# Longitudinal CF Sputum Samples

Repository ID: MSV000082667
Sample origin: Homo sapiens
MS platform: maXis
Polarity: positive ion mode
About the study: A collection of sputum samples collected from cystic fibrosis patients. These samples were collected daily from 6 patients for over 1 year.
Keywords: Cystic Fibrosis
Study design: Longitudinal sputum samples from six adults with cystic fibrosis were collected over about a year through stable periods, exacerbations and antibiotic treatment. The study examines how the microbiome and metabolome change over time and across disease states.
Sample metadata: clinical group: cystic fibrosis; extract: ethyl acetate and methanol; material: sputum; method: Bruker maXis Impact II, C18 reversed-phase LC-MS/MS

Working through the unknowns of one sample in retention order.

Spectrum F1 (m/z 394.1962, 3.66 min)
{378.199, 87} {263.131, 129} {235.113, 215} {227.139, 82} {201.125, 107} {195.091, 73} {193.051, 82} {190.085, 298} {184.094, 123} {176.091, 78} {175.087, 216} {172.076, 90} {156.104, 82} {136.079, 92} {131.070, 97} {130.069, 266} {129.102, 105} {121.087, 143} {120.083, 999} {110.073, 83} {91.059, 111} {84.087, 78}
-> The ion is C19H28N3O6+. A better scan would help confirm this.

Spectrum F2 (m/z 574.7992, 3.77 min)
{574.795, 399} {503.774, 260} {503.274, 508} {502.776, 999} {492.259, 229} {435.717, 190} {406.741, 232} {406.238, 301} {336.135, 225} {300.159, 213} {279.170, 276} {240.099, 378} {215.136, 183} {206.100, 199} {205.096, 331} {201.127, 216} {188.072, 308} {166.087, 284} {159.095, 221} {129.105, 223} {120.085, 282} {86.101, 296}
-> Low-mass fragments fit 166.087 C9H12NO2+. No confident formula. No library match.

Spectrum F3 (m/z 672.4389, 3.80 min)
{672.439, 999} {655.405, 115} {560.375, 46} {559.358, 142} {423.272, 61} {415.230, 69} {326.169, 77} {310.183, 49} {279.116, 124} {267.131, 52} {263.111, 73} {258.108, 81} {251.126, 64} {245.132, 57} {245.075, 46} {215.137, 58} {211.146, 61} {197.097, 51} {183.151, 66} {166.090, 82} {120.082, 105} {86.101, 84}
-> Low-mass fragments fit 120.082 C8H10N+. No confident formula. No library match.

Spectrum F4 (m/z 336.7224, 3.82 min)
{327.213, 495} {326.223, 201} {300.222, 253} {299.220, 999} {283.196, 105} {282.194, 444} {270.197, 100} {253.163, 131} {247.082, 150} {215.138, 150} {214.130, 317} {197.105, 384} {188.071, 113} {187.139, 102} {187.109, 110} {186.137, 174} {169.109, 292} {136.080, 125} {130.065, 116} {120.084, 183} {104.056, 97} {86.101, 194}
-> Low-mass fragments fit 130.065 C9H8N+. No confident formula. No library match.

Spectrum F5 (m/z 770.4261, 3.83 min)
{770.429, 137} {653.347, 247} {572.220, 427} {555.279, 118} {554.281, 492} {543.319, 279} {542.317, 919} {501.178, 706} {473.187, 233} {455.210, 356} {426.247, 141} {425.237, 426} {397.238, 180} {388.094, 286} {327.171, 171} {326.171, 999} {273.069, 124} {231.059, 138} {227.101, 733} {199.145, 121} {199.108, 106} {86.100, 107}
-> C35H60N7O12+; most likely C35H59N7O12 as [M+H]+. No structure assigned. (p = 0.87).
Peak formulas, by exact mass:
  199.108: C9H15N2O3+
  199.145: C10H19N2O2+
  227.101: C10H15N2O4+
  327.171: C19H23N2O3+
  473.187: C19H29N4O10+
  501.178: C20H29N4O11+
  572.220: C23H34N5O12+
  653.347: C30H49N6O10+
  770.429: C35H60N7O12+ precursor

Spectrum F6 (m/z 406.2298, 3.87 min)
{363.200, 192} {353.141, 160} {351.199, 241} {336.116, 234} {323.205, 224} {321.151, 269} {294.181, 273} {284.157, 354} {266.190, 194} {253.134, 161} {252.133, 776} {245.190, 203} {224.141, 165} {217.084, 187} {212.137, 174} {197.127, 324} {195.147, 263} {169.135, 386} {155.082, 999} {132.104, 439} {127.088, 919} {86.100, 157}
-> No confident formula. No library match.

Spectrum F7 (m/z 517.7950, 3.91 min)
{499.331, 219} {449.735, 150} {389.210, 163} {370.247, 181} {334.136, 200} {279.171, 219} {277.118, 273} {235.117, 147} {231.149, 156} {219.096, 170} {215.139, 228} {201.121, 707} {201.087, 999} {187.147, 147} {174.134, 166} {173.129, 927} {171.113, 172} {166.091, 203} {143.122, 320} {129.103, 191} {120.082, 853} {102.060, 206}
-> Neutral losses: C5H8 to 449.735. Low-mass fragments fit 129.103 C6H13N2O+. No confident formula. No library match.

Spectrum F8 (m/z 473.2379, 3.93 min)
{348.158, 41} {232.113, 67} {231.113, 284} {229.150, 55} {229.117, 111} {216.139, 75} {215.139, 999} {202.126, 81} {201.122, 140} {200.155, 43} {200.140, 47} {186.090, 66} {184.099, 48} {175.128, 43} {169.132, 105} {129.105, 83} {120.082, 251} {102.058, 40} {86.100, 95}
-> C24H33N4O6+; most likely C24H32N4O6 as [M+H]+. No structure assigned. (p = 0.88).
Peak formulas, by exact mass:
  169.132: C9H17N2O+
  200.140: C9H18N3O2+
  201.122: C9H17N2O3+
  215.139: C10H19N2O3+
  216.139: C14H18NO+
  229.117: C10H17N2O4+
  231.113: C13H15N2O2+
  232.113: C17H14N+
Candidates, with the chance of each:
  CC(C)C(NC(=O)C1CCCN1C(=O)C(Cc1ccccc1)NC(=O)C1CCC(=O)N1)C(=O)O as [M+H]+ (in silico) 17%
  CC(C)C(NC(=O)C1CCCN1C(=O)C(Cc1ccccc1)NC(=O)C(N)CCC(=O)O)C(=O)O as [M+H-H2O]+ (in silico) 3%
  not listed 80%

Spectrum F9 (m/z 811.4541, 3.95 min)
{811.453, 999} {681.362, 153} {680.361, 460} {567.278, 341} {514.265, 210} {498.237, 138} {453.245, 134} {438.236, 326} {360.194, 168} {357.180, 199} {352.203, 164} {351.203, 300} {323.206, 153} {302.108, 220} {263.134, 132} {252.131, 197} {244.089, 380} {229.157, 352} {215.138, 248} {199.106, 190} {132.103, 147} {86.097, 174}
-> Low-mass fragments fit 132.103 C6H14NO2+, 86.097 C5H12N+. No confident formula. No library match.

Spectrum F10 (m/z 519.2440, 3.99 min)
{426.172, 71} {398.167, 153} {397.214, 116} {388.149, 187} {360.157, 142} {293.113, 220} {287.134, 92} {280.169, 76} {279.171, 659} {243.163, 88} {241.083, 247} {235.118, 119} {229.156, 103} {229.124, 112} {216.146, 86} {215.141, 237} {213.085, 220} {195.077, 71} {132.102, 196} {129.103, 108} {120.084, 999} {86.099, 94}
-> Ion formula probably C25H35N4O8+. (p = 0.61).
Peak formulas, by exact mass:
  129.103: C6H13N2O+
  132.102: C6H14NO2+
  195.077: C9H11N2O3+
  229.156: C11H21N2O3+
  241.083: C10H13N2O5+
  279.171: C15H23N2O3+
  280.169: C19H22NO+
  287.134: C11H19N4O5+
  293.113: C14H17N2O5+
  388.149: C19H22N3O6+
  397.214: C23H29N2O4+
Candidates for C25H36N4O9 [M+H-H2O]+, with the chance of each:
  CCC(C)C(NC(=O)C(CCC(=O)O)NC(=O)C(CCC(=O)O)NC(=O)C(N)Cc1ccccc1)C(=O)O 15%
  not listed 85%

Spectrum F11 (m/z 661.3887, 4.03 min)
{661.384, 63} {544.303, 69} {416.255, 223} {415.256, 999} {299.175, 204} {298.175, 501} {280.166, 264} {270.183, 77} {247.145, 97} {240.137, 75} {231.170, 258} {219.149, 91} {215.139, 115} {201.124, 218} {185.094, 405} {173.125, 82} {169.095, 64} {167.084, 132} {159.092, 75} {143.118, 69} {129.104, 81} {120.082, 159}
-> C33H53N6O8+; most likely C33H52N6O8 as [M+H]+. No structure assigned. (p = 0.77).
Peak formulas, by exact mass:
  120.082: C8H10N+
  143.118: C7H15N2O+
  159.092: C10H11N2+
  201.124: C9H17N2O3+
  215.139: C10H19N2O3+
  219.149: C13H19N2O+
  231.170: C11H23N2O3+
  247.145: C14H19N2O2+
  280.166: C14H22N3O3+
  298.175: C14H24N3O4+
  299.175: C18H23N2O2+
  416.255: C23H34N3O4+
  544.303: C29H42N3O7+
  661.384: C33H53N6O8+ precursor
Candidates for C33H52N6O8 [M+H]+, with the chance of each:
  CC(C)CC(NC(=O)C(CO)NC(=O)C1CCCN1C(=O)C(Cc1ccccc1)NC(=O)C(N)C(C)C)C(=O)NC(C(=O)O)C(C)C (in silico) 12%
  not listed 88%

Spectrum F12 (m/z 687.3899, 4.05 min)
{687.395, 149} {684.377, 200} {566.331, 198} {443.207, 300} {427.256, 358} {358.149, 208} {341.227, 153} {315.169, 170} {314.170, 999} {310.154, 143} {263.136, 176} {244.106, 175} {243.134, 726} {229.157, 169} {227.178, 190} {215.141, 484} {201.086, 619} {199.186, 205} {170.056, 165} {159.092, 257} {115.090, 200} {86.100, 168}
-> C31H55N6O11+; most likely C31H54N6O11 as [M+H]+. No structure assigned. A better scan would help confirm this. (p = 0.90).
Peak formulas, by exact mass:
  159.092: C10H11N2+
  170.056: C6H8N3O3+
  201.086: C8H13N2O4+
  227.178: C17H23+
  310.154: C18H20N3O2+
  314.170: C14H24N3O5+
  315.169: C18H23N2O3+
  443.207: C14H31N6O10+
  687.395: C31H55N6O11+ precursor

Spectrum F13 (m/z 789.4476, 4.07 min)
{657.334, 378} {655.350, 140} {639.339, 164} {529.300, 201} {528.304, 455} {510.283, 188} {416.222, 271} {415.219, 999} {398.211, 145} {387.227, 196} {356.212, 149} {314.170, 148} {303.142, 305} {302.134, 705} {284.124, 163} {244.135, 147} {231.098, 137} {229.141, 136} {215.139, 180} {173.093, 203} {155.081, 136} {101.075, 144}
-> Ion formula probably C38H61N8O10+. A better scan would help confirm this. (p = 0.70).
Peak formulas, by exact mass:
  155.081: C7H11N2O2+
  173.093: C7H13N2O3+
  215.139: C10H19N2O3+

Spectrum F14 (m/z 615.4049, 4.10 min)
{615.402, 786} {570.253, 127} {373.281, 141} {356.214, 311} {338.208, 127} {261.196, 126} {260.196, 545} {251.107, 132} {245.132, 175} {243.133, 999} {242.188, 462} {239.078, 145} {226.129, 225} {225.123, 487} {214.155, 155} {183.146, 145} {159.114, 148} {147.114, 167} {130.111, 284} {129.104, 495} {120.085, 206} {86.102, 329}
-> Ion formula probably C29H55N6O8+. Class: Carboxylic acids and derivatives. (p = 0.59).
Peak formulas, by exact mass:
  147.114: C6H15N2O2+
  214.155: C10H20N3O2+
  225.123: C11H17N2O3+
  245.132: C19H17+
  251.107: C17H15O2+
  260.196: C12H26N3O3+
  261.196: C16H25N2O+
  338.208: C17H28N3O4+
  356.214: C12H30N5O7+
  373.281: C18H37N4O4+
  615.402: C29H55N6O8+ precursor
Candidates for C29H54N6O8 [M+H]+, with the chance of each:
  CCC(C)C(N)C(=O)NC(CCC(=O)O)C(=O)NC(C(=O)NC(CCCCN)C(=O)NC(C(=O)O)C(C)CC)C(C)CC (in silico) 5%
  CC(C)CC(N)C(=O)NC(CCC(=O)O)C(=O)NC(CC(C)C)C(=O)NC(CC(C)C)C(=O)NC(CCCCN)C(=O)O 4%
  CCC(C)C(NC(=O)C(CC(C)C)NC(=O)CCC(N)C(=O)O)C(=O)NC(C(=O)NC(CCCCN)C(=O)O)C(C)CC (in silico) 3%
  not listed 88%

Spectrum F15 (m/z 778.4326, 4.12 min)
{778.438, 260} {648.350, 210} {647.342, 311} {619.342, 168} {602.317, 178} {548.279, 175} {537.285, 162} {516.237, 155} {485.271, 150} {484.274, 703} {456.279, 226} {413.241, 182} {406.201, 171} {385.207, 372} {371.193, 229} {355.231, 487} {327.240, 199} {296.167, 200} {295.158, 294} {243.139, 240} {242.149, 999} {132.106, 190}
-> C37H60N7O11+; most likely C37H59N7O11 as [M+H]+. No structure assigned. (p = 0.87).
Peak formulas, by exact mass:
  242.149: C11H20N3O3+
  296.167: C8H22N7O5+
  778.438: C37H60N7O11+ precursor
